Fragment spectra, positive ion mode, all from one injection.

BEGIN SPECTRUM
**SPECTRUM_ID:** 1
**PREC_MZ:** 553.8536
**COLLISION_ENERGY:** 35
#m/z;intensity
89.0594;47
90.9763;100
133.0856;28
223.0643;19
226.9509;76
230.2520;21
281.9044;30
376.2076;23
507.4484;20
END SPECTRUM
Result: Likely inorganic or metal-containing ion. Estimated probability 0.80. It comes off at 534 s.

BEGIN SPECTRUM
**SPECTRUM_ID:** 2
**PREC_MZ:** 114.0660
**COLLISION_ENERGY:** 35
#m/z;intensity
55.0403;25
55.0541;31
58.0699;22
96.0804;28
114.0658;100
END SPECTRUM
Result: Best ion formula, uncertain: C4H8N3O+. It comes off at 531 s.

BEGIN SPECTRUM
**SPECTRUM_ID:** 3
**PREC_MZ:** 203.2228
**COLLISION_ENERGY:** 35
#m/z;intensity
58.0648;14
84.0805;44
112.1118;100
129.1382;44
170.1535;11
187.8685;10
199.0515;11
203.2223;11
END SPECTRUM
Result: [M+H]+ of C10H26N4: Spermine, NCCCNCCCCNCCCN. It comes off at 534 s.

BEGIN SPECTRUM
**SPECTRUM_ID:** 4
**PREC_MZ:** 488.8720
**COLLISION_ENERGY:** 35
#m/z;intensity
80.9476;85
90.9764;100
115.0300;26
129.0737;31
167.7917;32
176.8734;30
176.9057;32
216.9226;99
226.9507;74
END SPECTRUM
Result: Likely inorganic or metal-containing ion. Estimated probability 0.65. It comes off at 532 s.

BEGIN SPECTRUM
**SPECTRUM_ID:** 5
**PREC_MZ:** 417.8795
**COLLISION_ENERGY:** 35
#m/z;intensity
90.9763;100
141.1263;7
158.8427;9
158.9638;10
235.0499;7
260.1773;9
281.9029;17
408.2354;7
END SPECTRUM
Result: Likely inorganic or metal-containing ion. This scan alone may not settle the call. Estimated probability 0.78. It comes off at 534 s.

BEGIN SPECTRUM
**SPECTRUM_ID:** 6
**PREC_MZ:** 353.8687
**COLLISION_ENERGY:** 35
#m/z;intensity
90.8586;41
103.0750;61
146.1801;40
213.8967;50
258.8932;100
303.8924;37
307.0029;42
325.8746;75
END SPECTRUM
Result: Likely inorganic or metal-containing ion. Estimated probability 0.65. It comes off at 532 s.

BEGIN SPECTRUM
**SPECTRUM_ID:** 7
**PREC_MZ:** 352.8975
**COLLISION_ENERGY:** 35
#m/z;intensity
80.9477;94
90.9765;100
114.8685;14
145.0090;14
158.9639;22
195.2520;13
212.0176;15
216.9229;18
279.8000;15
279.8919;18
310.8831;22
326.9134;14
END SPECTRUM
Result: Likely inorganic or metal-containing ion. Estimated probability 0.80. It comes off at 534 s.

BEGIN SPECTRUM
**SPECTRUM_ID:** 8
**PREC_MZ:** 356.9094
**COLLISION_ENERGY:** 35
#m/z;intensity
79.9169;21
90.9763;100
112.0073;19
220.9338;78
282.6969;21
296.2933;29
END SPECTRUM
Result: Likely inorganic or metal-containing ion. Estimated probability 0.65. It comes off at 535 s.

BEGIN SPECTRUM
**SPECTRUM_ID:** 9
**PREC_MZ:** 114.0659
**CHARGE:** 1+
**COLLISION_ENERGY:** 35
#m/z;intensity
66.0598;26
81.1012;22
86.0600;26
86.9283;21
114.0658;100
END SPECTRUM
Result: Best ion formula, uncertain: C4H8N3O+. This scan alone may not settle the call. It comes off at 535 s.

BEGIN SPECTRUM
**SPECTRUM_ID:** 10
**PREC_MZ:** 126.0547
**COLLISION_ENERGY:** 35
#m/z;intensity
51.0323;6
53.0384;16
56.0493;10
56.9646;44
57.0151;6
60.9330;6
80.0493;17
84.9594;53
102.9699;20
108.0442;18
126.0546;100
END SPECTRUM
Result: Composition C6H8NO2+; not identified further. This scan alone may not settle the call. The spectrum may be mixed. It comes off at 531 s.

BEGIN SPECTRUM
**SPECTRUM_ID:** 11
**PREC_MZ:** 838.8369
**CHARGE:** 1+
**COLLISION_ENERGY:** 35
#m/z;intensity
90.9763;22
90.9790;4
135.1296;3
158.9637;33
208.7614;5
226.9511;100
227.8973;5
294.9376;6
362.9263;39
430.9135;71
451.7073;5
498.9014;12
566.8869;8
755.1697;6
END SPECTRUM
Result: Probably not a sample metabolite as such: salt cluster ion, C12H8O20F6Na11+. This scan alone may not settle the call. Estimated probability 0.88. It comes off at 535 s.

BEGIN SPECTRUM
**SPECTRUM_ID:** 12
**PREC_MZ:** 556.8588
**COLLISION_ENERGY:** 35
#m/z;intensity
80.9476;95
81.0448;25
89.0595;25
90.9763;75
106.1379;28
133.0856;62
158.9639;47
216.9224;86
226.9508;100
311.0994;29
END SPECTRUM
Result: Likely inorganic or metal-containing ion. Estimated probability 0.80. The spectrum may be mixed. It comes off at 531 s.

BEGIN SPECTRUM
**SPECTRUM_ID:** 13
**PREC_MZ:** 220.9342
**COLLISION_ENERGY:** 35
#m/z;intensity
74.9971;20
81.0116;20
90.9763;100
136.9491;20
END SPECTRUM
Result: Likely inorganic or metal-containing ion. Estimated probability 0.65. It comes off at 532 s.

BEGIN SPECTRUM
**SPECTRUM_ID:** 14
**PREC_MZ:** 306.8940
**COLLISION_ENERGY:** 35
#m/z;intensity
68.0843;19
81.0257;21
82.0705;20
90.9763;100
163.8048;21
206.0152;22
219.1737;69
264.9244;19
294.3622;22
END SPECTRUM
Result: Likely inorganic or metal-containing ion. This scan alone may not settle the call. Estimated probability 0.78. It comes off at 532 s.

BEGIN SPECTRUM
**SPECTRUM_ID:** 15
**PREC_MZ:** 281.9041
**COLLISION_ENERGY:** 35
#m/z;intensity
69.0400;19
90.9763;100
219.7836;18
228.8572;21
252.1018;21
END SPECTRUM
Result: Likely inorganic or metal-containing ion. Estimated probability 0.65. It comes off at 536 s.

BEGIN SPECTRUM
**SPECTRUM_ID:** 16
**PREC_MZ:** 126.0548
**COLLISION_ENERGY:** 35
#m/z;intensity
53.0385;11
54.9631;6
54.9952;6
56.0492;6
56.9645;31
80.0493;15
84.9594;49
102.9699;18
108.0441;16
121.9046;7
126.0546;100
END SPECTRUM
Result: Composition C6H8NO2+; not identified further. This scan alone may not settle the call. The spectrum may be mixed. It comes off at 534 s.

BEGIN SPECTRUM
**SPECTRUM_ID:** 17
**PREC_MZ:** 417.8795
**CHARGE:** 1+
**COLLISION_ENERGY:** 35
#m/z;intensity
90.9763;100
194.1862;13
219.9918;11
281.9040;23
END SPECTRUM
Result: Likely inorganic or metal-containing ion. Estimated probability 0.65. It comes off at 531 s.

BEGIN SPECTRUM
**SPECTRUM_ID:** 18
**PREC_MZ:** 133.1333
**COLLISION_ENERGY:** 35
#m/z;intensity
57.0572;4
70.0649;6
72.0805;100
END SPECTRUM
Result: C6H17N2O+; most likely C6H16N2O as [M+H]+. No structure assigned. Class: Organonitrogen compounds. Estimated probability 0.87. It comes off at 533 s.
Peaks:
- m/z 70.0649 C4H8N+ (C2H9NO lost)
- m/z 72.0805 C4H10N+ (C2H7NO lost)
Structure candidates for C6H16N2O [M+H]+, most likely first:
- 0.06 2-(dimethylamino)-N,N-dimethylethanamine oxide, CN(C)CC[N+](C)(C)[O-] (in silico)
- 0.05 2-[2-(dimethylamino)ethoxy]ethanamine, CN(C)CCOCCN
- 0.89 other

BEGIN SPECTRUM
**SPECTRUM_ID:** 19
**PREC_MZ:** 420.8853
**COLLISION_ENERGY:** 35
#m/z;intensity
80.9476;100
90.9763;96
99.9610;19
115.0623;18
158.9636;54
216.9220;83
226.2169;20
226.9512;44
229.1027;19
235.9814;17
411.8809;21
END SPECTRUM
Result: Likely inorganic or metal-containing ion. Estimated probability 0.80. It comes off at 534 s.

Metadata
Acquired on: Obitrap ID-X Tribrid
Study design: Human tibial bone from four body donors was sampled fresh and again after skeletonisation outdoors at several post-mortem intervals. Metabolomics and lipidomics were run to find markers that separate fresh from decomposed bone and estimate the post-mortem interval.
Sample metadata: run type: blank; method: HILIC, positive ESI, metabolomics
Study: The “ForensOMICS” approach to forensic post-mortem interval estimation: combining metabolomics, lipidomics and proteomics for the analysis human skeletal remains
